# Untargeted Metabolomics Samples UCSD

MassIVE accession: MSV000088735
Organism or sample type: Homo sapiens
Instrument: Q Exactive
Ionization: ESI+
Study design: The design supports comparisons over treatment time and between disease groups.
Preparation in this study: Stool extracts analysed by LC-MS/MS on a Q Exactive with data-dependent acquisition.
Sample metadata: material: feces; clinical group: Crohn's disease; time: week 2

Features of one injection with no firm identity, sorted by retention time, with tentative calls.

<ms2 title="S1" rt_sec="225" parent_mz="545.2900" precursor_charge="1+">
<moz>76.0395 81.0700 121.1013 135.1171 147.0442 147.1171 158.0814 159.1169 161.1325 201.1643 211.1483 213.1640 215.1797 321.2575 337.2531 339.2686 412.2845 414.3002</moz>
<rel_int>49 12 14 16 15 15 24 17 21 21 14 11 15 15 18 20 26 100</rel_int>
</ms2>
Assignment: Small ions: 161.1325 C12H17+, 159.1169 C12H15+, 158.0814 C7H12NO3+, 147.1171 C11H15+, 135.1171 C10H15+, 121.1013 C9H13+, 81.0700 C6H9+, 76.0395 C2H6NO2+. No confident formula. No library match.

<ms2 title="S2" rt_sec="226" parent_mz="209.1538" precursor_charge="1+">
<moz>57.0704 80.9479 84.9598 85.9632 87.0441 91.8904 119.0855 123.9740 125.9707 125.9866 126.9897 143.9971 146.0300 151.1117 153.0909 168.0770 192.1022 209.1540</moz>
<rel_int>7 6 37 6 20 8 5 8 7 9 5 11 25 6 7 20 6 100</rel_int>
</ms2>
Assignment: Best ion formula, uncertain: C13H21O2+. A better scan would help confirm this.

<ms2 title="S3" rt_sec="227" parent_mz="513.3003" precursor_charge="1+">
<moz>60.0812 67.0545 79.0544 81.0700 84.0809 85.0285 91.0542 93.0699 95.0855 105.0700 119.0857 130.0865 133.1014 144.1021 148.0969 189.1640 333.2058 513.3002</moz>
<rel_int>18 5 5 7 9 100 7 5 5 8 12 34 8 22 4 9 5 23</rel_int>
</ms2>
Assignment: Small ions: 144.1021 C7H14NO2+, 133.1014 C10H13+, 130.0865 C6H12NO2+, 119.0857 C9H11+, 105.0700 C8H9+, 91.0542 C7H7+, 85.0285 C4H5O2+, 84.0809 C5H10N+, 81.0700 C6H9+, 60.0812 C3H10N+. Ranked ion formulas (unconfirmed): C22H45N2O11+ (score 0.09, explains 100%). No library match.

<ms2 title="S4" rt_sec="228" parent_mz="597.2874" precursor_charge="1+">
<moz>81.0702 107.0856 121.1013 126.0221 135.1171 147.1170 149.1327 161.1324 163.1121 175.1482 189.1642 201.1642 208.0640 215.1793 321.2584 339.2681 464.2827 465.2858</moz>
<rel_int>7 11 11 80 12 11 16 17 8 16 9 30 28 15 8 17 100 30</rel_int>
<assignment>"C6H9+" "C8H11+" "C9H13+" "C2H8NO3S+" "C10H15+" "C11H15+" "C11H17+" "C12H17+" "C11H15O+" "C13H19+" "C14H21+" "C15H21+" "C7H14NO4S+" "C16H23+" "C24H33+" "C24H35O+" "" ""</assignment>
</ms2>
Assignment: Composition C26H49N2O9S2+; not identified further. Likely class: Steroids and steroid derivatives. Estimated probability 0.99.

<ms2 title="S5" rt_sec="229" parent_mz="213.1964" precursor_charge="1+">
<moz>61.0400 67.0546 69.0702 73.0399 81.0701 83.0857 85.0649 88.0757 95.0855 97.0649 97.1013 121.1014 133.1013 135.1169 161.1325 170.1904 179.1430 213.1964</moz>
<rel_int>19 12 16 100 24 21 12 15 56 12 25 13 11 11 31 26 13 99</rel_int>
<assignment>"" "C5H7+" "C5H9+" "C2H5N2O+" "C6H9+" "C6H11+" "C5H9O+" "C4H10NO+" "C7H11+" "C6H9O+" "C7H13+" "C9H13+" "" "C10H15+" "" "C11H24N+" "" "C12H25N2O+ precursor"</assignment>
</ms2>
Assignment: Likely formula C12H24N2O ([M+H]+, ion C12H25N2O+). Estimated probability 0.78.
Candidates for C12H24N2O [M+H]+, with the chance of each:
  C=CCCCCCCCCCNC(N)=O (in silico) 0.20
  something else 0.80

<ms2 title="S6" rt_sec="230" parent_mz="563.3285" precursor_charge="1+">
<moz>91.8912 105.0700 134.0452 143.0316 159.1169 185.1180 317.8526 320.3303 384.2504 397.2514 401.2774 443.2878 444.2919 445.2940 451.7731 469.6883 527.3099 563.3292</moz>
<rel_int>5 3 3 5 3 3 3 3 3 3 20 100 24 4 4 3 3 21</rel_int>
<assignment>"" "" "" "C4H8NaO4+" "" "" "" "" "" "" "C22H38N2NaO3+" "C24H40N2NaO4+" "" "" "" "" "" "C28H48N2NaO8+ precursor"</assignment>
</ms2>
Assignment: Likely formula C28H48N2O8 ([M+Na]+, ion C28H48N2NaO8+). Estimated probability 0.76.

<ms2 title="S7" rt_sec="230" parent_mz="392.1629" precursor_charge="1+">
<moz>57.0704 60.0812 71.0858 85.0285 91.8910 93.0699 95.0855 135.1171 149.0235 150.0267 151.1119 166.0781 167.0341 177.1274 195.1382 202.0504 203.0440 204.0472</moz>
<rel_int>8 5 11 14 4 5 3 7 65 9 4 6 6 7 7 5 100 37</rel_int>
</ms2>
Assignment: Small ions: 135.1171 C10H15+, 85.0285 C4H5O2+, 71.0858 C5H11+, 60.0812 C3H10N+, 57.0704 C4H9+. No confident formula. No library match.

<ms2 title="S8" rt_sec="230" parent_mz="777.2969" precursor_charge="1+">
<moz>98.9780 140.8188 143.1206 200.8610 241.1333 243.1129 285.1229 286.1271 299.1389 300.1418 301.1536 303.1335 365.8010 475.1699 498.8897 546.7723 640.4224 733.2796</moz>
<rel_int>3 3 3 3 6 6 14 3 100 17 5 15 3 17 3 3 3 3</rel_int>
<assignment>"" "" "" "" "C15H17N2O+" "C14H15N2O2+" "C16H17N2O3+" "" "C17H19N2O3+" "" "" "C16H19N2O4+" "" "C20H29NO12+•" "" "" "" ""</assignment>
</ms2>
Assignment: Likely formula C39H44N4O13 ([M+H]+, ion C39H45N4O13+). Likely class: Tetrapyrroles and derivatives. Estimated probability 0.75.

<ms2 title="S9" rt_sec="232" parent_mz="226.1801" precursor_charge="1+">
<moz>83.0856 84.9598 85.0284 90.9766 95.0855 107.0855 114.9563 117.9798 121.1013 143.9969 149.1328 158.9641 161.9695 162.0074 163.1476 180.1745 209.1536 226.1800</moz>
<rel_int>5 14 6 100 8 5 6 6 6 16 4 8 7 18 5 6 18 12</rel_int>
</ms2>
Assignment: Best ion formula, uncertain: C13H24NO2+. A better scan would help confirm this. Some main peaks are unassigned, so the spectrum may be mixed.

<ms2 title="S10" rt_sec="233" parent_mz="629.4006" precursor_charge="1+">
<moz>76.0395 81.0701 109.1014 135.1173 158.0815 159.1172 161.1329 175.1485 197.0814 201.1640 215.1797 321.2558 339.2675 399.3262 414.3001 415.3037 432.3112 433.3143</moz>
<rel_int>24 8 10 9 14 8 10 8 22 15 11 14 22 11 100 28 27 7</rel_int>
<assignment>"C2H6NO2+" "C6H9+" "C8H13+" "C10H15+" "C7H12NO3+" "C12H15+" "C12H17+" "C13H19+" "C10H13O4+" "C15H21+" "C16H23+" "" "C24H35O+" "C27H43O2+" "" "" "C26H42NO4+" ""</assignment>
</ms2>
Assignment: Likely formula C32H53NO10 ([M+NH4]+, ion C32H57N2O10+). Likely class: Steroids and steroid derivatives. Estimated probability 0.89.
Candidates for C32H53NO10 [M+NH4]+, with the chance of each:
  CC(CCC(=O)NCC(=O)O)C1CCC2C3C(O)CC4CC(OC5OC(CO)C(O)C(O)C5O)CCC4(C)C3CCC12C (in silico) 0.08
  CC(CCC(=O)NCC(=O)O)C1CCC2C3CCC4CC(OC5OC(CO)C(O)C(O)C5O)CCC4(C)C3CC(O)C12C 0.03
  CC(CCC(=O)NCC(=O)O)C1CCC2C3C(OC4OC(CO)C(O)C(O)C4O)CC4CC(O)CCC4(C)C3CCC12C (in silico) 0.03
  something else 0.86

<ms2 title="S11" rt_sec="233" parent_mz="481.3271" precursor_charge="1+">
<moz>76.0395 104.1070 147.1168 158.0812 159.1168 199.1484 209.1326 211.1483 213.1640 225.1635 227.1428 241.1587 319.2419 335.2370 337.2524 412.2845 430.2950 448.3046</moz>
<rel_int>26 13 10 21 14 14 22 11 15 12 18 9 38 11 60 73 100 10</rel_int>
<assignment>"C2H6NO2+" "C5H14NO+" "C11H15+" "C7H12NO3+" "C12H15+" "C15H19+" "C16H17+" "C16H19+" "C16H21+" "C17H21+" "C16H19O+" "C17H21O+" "C24H31+" "C24H31O+" "C24H33O+" "" "" ""</assignment>
</ms2>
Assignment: Likely formula C26H41NO6 ([M+NH4]+, ion C26H45N2O6+). Likely class: Steroids and steroid derivatives. A better scan would help confirm this. Estimated probability 0.91.
Candidates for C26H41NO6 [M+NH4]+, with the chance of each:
  7-oxo-glycodeoxycholate, CC(CCC(=O)NCC(=O)O)C1CCC2C3C(=O)CC4CC(O)CCC4(C)C3CC(O)C12C 0.28
  something else 0.72

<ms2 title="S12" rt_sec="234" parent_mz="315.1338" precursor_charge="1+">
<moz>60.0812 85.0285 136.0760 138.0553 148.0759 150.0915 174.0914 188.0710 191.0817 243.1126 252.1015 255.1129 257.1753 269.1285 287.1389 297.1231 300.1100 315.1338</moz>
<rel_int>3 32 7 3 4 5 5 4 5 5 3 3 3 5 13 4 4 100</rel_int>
<assignment>"C3H10N+" "C4H5O2+" "C8H10NO+" "C7H8NO2+" "C9H10NO+" "C9H12NO+" "C11H12NO+" "C11H10NO2+" "C10H11N2O2+" "C14H15N2O2+" "C16H14NO2+" "C15H15N2O2+" "" "C16H17N2O2+" "C16H19N2O3+" "C17H17N2O3+" "C16H16N2O4+•" "C17H19N2O4+ precursor"</assignment>
</ms2>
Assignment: Likely formula C17H18N2O4 ([M+H]+, ion C17H19N2O4+). A better scan would help confirm this. Estimated probability 0.78.

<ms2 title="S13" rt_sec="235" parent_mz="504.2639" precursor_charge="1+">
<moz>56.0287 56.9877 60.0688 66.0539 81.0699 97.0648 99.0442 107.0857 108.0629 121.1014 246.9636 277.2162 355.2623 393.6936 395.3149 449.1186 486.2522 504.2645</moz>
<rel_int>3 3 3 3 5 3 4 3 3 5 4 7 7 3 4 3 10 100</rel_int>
<assignment>"" "" "" "" "C6H9+" "C6H9O+" "C5H7O2+" "C8H11+" "" "C9H13+" "" "C18H29O2+" "" "" "" "" "C24H40NO7S+" "C24H42NO8S+ precursor"</assignment>
</ms2>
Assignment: Best ion formula, uncertain: C24H42NO8S+. A better scan would help confirm this. Estimated probability 0.52.

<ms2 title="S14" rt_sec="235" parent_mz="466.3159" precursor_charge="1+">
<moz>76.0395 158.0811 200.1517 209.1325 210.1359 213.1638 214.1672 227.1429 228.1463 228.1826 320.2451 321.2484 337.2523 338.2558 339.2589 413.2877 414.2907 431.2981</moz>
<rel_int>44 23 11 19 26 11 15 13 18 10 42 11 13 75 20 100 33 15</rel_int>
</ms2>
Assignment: Composition C26H44NO6+; not identified further.

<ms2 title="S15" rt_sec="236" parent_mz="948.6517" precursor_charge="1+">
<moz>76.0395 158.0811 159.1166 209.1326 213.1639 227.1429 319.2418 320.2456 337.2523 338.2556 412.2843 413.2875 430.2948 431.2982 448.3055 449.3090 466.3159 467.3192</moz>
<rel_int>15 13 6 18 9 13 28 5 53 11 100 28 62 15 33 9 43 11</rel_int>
<assignment>"C2H6NO2+" "C7H12NO3+" "C12H15+" "C16H17+" "C16H21+" "C16H19O+" "C24H31+" "" "C24H33O+" "" "C26H38NO3+" "" "C26H40NO4+" "" "C26H42NO5+" "" "C26H44NO6+" ""</assignment>
</ms2>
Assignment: [2M+NH4]+ of C26H43NO6; probably glycocholic acid, CC(CCC(=O)NCC(=O)O)C1CCC2C3C(O)CC4CC(O)CCC4(C)C3CC(O)C12C or a near isomer. Likely class: Steroids and steroid derivatives. Another ion of the same compound would help confirm this. Estimated probability 0.89.

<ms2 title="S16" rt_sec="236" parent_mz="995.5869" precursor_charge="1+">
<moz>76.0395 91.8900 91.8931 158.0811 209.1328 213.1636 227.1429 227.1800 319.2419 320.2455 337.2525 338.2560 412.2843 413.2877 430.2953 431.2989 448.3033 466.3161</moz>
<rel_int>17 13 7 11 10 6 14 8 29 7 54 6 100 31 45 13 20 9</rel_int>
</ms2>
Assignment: Small ions: 158.0811 C7H12NO3+, 76.0395 C2H6NO2+. No confident formula. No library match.

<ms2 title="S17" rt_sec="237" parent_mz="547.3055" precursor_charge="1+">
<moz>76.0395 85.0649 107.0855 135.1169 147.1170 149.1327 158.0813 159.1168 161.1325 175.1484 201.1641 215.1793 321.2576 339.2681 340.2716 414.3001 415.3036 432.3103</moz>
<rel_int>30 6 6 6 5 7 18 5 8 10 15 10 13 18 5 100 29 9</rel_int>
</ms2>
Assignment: Composition C26H47N2O8S+; not identified further.

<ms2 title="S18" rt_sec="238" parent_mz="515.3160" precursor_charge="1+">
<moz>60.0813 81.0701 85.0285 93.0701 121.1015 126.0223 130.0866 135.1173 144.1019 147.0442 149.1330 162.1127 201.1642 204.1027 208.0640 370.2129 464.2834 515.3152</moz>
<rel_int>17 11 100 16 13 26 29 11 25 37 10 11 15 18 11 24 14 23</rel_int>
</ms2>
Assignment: Small ions: 162.1127 C7H16NO3+, 149.1330 C11H17+, 144.1019 C7H14NO2+, 135.1173 C10H15+, 130.0866 C6H12NO2+, 121.1015 C9H13+, 93.0701 C7H9+, 85.0285 C4H5O2+, 81.0701 C6H9+, 60.0813 C3H10N+. No confident formula. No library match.

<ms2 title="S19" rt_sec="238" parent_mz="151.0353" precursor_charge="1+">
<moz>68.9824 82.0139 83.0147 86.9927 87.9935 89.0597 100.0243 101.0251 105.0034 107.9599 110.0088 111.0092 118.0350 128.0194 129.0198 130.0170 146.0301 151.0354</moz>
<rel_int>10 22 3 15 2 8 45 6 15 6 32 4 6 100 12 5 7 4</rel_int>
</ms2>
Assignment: Probably not a sample metabolite as such: magnesium adduct ion, MgC5H7N2O2+. Estimated probability 0.79.

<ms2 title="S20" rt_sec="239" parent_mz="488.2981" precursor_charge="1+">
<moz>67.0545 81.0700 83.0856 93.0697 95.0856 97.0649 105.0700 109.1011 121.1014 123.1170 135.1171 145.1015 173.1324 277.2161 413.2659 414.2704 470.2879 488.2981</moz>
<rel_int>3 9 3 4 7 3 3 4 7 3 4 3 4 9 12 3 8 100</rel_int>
<assignment>"C5H7+" "C6H9+" "C6H11+" "C7H9+" "C7H11+" "C6H9O+" "C8H9+" "C8H13+" "C9H13+" "C9H15+" "C10H15+" "C11H13+" "C13H17+" "C18H29O2+" "C24H38NaO4+" "" "C26H41NNaO5+" "C26H43NNaO6+ precursor"</assignment>
</ms2>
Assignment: Best ion formula, uncertain: C26H43NNaO6+. Estimated probability 0.63.

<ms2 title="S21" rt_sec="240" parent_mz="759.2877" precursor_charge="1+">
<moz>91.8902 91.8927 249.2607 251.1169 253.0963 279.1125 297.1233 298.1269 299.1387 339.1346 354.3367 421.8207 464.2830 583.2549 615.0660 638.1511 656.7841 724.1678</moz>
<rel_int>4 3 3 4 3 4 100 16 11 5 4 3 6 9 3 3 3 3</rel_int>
<assignment>"" "" "" "" "" "C17H15N2O2+" "C17H17N2O3+" "" "C17H19N2O3+" "C19H19N2O4+" "" "" "" "" "" "" "" ""</assignment>
</ms2>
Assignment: Likely formula C39H42N4O12 ([M+H]+, ion C39H43N4O12+). Likely class: Tetrapyrroles and derivatives. Estimated probability 0.84.

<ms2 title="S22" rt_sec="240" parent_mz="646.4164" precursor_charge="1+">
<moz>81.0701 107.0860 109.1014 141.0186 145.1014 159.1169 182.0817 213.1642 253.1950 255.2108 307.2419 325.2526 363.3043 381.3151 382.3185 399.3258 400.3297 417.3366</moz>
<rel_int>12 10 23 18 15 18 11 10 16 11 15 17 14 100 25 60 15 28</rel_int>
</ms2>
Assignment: Likely formula C33H56O11 ([M+NH4]+, ion C33H60NO11+).

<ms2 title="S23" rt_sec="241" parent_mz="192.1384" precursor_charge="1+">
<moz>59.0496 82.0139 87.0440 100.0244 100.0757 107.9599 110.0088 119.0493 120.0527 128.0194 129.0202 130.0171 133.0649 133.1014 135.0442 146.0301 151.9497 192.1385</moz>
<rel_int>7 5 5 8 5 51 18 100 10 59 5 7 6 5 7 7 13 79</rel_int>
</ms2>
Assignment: Composition C12H18NO+; not identified further.

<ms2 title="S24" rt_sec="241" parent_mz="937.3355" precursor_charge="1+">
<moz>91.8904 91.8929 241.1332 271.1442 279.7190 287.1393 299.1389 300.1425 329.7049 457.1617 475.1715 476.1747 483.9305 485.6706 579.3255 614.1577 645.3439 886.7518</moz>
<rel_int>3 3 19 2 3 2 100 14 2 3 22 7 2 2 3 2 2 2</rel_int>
<assignment>"" "" "C15H17N2O+" "" "" "" "C17H19N2O3+" "" "" "" "C23H27N2O9+" "" "" "" "" "" "" ""</assignment>
</ms2>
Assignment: Tentatively Bilirubin diglucuronide, C=CC1=C(C)C(=Cc2[nH]c(Cc3[nH]c(C=C4NC(=O)C(C)=C4C=C)c(C)c3CCC(=O)OC3OC(C(=O)O)C(O)C(O)C3O)c(CCC(=O)OC3OC(C(=O)O)C(O)C(O)C3O)c2C)NC1=O or a related isomer (C45H52N4O18, [M+H]+). Likely class: Tetrapyrroles and derivatives. Estimated probability 0.52.
Candidates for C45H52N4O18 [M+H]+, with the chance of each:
  Bilirubin diglucuronide, C=CC1=C(C)C(=Cc2[nH]c(Cc3[nH]c(C=C4NC(=O)C(C)=C4C=C)c(C)c3CCC(=O)OC3OC(C(=O)O)C(O)C(O)C3O)c(CCC(=O)OC3OC(C(=O)O)C(O)C(O)C3O)c2C)NC1=O 0.36
  something else 0.64

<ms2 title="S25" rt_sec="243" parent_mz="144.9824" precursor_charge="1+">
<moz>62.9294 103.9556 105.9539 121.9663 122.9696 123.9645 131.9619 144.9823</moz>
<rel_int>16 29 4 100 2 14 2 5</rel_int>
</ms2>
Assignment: Likely inorganic or metal-containing ion. Estimated probability 0.80.
